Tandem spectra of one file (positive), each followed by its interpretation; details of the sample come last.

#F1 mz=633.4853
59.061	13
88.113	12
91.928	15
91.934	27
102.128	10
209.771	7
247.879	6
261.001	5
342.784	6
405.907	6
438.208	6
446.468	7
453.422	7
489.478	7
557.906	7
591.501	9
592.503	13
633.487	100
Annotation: Mass differences fit C6H12O6 to 453.422. Small ions: 102.128 C6H16N+, 88.113 C5H14N+, 59.061 C2H7N2+. Formula: undetermined. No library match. RT 838 s.

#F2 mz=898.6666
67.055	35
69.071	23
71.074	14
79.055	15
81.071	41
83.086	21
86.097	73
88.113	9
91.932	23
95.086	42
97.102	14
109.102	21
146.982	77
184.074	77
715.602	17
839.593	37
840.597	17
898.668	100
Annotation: Mass differences fit C3H9N to 839.593. Small ions: 95.086 C7H11+, 86.097 C5H12N+, 81.071 C6H9+, 69.071 C5H9+, 67.055 C5H7+. Formula: undetermined. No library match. RT 836 s.

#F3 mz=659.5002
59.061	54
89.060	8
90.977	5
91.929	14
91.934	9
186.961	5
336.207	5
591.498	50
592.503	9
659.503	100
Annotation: Tentative composition C39H72KO5+. This ion alone may not settle the call. RT 840 s.

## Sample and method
Organism: Homo sapiens
MS platform: Q-Exactive
Preparation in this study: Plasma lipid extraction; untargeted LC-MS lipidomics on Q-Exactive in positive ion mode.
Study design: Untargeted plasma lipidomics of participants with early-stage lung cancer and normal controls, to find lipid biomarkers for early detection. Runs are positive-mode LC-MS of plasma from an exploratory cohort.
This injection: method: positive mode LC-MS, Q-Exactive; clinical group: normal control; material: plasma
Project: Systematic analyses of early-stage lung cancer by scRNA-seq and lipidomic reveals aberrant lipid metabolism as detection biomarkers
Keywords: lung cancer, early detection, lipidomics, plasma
